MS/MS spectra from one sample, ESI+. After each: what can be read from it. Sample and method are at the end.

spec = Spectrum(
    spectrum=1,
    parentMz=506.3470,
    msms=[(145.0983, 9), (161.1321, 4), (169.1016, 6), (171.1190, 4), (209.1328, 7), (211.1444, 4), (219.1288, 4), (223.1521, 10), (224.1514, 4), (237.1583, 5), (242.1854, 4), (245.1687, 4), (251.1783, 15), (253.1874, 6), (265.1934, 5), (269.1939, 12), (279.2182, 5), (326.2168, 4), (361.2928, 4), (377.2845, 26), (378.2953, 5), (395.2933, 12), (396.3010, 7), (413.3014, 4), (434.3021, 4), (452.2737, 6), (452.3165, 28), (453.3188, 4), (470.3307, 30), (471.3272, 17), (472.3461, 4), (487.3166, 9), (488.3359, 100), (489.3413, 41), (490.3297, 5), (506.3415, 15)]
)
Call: C29H48NO6+; most likely C29H47NO6 as [M+H]+. No structure assigned. RT 285 s.

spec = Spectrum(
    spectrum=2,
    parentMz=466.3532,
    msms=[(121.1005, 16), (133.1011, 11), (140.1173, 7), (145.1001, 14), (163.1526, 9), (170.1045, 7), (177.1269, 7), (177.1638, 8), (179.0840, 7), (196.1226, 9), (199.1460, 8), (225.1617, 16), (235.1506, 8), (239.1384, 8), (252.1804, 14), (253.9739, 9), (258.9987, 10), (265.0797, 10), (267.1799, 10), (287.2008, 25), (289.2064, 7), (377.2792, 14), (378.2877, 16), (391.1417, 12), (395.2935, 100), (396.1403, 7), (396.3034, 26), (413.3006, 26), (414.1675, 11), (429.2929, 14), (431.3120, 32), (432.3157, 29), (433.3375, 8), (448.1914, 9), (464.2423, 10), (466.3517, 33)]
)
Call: The ion is C27H48NO5+. RT 316 s.

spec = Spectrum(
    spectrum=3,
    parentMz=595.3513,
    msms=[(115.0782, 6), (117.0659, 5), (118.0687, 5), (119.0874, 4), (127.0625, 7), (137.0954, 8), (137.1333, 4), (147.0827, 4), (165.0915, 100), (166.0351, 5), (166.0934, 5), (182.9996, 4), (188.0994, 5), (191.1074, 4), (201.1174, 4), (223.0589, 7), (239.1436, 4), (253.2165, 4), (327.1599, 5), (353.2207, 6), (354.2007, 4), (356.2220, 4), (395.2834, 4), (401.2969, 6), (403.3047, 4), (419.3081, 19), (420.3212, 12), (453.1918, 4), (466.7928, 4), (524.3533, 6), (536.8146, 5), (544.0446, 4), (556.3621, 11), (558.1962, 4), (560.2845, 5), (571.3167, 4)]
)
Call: By mass alone: 165.0915 C10H13O2+, 117.0659 C4H9N2O2+. RT 353 s.

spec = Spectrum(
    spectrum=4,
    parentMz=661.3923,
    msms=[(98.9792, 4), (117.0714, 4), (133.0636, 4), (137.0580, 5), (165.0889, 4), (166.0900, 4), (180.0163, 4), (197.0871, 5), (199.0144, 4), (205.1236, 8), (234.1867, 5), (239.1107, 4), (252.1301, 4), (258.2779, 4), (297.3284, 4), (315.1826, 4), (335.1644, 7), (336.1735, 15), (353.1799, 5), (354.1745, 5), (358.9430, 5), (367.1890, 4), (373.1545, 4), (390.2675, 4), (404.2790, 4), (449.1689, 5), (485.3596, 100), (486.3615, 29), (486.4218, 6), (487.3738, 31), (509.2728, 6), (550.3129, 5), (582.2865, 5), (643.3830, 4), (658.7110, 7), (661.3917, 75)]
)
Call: Best ion formula, uncertain: C35H58NaO10+. RT 332 s.
Annotated peaks: m/z 133.0636 C7H10NaO+; m/z 137.0580 C6H10NaO2+; m/z 165.0889 C8H14NaO2+; m/z 205.1236 C13H17O2+; m/z 335.1644 C22H23O3+; m/z 336.1735 C22H24O3+•; m/z 485.3596 C29H50NaO4+; m/z 509.2728 C25H42NaO9+; m/z 643.3830 C35H56NaO9+; m/z 661.3917 precursor

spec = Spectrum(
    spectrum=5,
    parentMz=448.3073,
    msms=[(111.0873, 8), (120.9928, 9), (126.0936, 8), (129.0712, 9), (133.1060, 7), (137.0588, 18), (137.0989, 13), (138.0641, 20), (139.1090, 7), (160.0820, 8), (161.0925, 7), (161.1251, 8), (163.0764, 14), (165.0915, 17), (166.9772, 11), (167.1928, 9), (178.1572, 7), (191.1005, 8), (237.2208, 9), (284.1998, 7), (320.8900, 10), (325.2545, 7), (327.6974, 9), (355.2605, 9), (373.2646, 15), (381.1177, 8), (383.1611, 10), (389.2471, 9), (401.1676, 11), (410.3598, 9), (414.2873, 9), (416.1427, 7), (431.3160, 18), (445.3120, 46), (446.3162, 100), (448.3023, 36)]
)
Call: By mass alone: 165.0915 C10H13O2+, 161.0925 C6H13N2O3+. RT 361 s.

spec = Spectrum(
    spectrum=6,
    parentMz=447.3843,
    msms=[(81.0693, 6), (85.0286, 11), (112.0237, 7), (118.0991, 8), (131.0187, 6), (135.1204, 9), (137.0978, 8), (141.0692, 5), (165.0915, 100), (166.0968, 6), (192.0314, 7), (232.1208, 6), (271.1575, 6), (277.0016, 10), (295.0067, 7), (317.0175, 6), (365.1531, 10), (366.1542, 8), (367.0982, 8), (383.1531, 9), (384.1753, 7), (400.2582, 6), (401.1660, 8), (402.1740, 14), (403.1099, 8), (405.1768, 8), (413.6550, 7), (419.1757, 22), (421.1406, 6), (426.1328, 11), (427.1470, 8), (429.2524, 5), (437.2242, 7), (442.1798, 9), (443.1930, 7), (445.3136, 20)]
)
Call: By mass alone: 165.0915 C10H13O2+, 85.0286 C4H5O2+. RT 340 s.

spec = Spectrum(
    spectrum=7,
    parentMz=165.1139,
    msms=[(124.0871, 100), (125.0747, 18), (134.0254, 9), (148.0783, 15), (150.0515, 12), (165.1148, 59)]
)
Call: Best ion formula, uncertain: C8H13N4+. This ion alone may not settle the call. RT 432 s.
Annotated peaks: m/z 124.0871 C6H10N3+; m/z 165.1148 precursor

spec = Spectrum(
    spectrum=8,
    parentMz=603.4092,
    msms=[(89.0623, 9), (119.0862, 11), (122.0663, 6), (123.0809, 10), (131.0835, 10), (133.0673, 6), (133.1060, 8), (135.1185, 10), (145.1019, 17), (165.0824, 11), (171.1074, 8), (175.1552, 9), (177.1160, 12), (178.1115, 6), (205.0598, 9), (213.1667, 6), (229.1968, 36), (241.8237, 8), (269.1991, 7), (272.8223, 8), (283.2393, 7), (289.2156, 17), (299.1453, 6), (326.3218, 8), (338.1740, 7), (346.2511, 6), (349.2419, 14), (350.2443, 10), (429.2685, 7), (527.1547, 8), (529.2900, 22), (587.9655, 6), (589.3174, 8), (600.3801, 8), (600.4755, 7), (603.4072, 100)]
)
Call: By mass alone: 145.1019 C11H13+, 123.0809 C8H11O+, 119.0862 C9H11+. RT 361 s.

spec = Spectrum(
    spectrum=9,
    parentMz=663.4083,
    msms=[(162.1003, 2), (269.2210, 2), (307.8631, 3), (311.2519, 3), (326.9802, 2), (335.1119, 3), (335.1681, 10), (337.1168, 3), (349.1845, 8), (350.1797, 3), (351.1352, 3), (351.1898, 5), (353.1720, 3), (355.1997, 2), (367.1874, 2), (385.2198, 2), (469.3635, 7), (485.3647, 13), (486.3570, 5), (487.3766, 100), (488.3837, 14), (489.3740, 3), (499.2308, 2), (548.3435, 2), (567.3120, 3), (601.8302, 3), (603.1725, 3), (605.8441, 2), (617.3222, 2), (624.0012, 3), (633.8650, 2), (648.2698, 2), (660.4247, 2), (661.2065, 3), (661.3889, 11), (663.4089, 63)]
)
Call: Best ion formula, uncertain: C35H60NaO10+. RT 334 s.
Annotated peaks: m/z 335.1681 C13H28NaO8+; m/z 349.1845 C14H30NaO8+; m/z 485.3647 C31H49O4+; m/z 487.3766 C29H52NaO4+; m/z 663.4089 precursor

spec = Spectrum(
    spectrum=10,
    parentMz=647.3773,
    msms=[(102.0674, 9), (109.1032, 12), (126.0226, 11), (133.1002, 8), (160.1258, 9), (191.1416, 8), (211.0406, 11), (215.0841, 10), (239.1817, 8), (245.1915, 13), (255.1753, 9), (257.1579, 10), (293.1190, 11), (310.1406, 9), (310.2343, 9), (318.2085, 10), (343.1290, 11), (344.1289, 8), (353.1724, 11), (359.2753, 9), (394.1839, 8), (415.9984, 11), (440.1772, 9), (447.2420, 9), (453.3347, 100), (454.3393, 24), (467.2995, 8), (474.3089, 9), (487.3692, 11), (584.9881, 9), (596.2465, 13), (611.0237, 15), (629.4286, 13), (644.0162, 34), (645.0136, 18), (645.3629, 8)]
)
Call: The ion is C36H55O10+. A better scan would help confirm this. Some main peaks are unassigned, so the spectrum may be mixed. RT 313 s.

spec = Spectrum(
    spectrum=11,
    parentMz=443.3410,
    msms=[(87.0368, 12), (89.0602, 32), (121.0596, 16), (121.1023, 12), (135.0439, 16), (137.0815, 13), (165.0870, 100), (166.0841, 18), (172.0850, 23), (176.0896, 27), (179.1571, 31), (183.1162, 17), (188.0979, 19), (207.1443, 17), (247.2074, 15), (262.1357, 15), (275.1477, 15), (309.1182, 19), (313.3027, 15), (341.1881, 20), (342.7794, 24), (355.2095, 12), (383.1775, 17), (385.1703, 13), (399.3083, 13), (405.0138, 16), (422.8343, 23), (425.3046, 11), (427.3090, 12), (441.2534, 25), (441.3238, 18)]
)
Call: By mass alone: 137.0815 C5H13O4+, 89.0602 C4H9O2+. RT 404 s.

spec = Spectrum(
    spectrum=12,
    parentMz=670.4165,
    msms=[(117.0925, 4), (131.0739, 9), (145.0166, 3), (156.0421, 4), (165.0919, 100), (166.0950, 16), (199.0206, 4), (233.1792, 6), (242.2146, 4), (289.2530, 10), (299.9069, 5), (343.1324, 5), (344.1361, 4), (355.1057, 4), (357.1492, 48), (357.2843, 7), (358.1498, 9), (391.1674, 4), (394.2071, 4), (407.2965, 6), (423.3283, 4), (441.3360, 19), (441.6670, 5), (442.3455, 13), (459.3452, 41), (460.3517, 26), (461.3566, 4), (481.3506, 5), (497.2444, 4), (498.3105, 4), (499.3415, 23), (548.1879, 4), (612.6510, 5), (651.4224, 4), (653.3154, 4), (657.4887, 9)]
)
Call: Best ion formula, uncertain: C35H60NO11+. RT 324 s.
Annotated peaks: m/z 165.0919 C10H13O2+; m/z 289.2530 C20H33O+; m/z 343.1324 C23H19O3+; m/z 357.1492 C24H21O3+; m/z 394.2071 C17H32NO9+; m/z 441.3360 C29H45O3+; m/z 442.3455 C29H46O3+•

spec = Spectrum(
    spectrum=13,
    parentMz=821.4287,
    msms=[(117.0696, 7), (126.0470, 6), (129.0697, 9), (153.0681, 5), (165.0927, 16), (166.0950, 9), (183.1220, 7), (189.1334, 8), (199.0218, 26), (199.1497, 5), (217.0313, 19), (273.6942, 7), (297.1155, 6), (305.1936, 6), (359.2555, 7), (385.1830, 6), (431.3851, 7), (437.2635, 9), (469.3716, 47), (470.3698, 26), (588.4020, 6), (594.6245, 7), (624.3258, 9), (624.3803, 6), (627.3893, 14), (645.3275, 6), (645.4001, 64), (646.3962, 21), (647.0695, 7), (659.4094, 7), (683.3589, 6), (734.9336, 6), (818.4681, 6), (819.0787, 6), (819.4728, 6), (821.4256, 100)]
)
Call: By mass alone: 129.0697 C10H9+, 117.0696 C9H9+. RT 343 s.

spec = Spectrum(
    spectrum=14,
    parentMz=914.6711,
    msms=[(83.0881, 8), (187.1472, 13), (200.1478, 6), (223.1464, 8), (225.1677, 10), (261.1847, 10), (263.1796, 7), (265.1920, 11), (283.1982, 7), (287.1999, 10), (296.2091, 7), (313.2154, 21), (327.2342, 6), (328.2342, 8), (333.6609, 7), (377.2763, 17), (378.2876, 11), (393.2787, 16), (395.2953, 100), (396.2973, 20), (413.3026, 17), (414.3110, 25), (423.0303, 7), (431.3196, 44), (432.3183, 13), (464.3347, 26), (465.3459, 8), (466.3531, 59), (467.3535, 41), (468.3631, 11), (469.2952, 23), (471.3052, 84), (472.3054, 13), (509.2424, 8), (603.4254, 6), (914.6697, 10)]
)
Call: C54H92NO10+; most likely C27H44O5 as [2M+NH4]+. No structure assigned. This ion alone may not settle the call. RT 316 s.
Annotated peaks: m/z 261.1847 C17H25O2+; m/z 263.1796 C20H23+; m/z 393.2787 C27H37O2+; m/z 395.2953 C27H39O2+; m/z 431.3196 C30H41NO+•; m/z 466.3531 C27H48NO5+; m/z 467.3535 C31H47O3+; m/z 468.3631 C34H46N+; m/z 469.2952 C29H41O5+; m/z 471.3052 C36H39+; m/z 472.3054 C28H42NO5+; m/z 603.4254 C36H59O7+; m/z 914.6697 precursor

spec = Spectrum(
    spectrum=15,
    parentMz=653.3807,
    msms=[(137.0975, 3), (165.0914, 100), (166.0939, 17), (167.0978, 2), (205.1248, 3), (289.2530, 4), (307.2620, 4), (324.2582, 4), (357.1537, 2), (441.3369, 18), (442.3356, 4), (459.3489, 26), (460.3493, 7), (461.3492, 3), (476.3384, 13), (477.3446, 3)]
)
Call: Best ion formula, uncertain: C35H58O9P+. Class: Prenol lipids. RT 323 s.
Annotated peaks: m/z 165.0914 C10H13O2+; m/z 441.3369 C29H45O3+; m/z 459.3489 C29H47O4+
Candidates for C35H57O9P [M+H]+, with the chance of each: Cc1c(C)c2c(c(C)c1OP(=O)(O)OC1=CC(C(O)CO)OC1=O)CCC(C)(CCCC(C)CCCC(C)CCCC(C)C)O2 10%; Cc1c(C)c2c(c(C)c1OCC(O)C1C=C(OP(=O)(O)O)C(=O)O1)CCC(C)(CCCC(C)CCCC(C)CCCC(C)C)O2 7%; not listed 83%

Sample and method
Organism: Homo sapiens
Acquired on: maXis impact HD
Method: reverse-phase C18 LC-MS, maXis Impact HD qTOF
Material: stool (fecal swab)
Extract: 90% ethanol-water
Data set: American Gut Phase 1 - Metabolomics
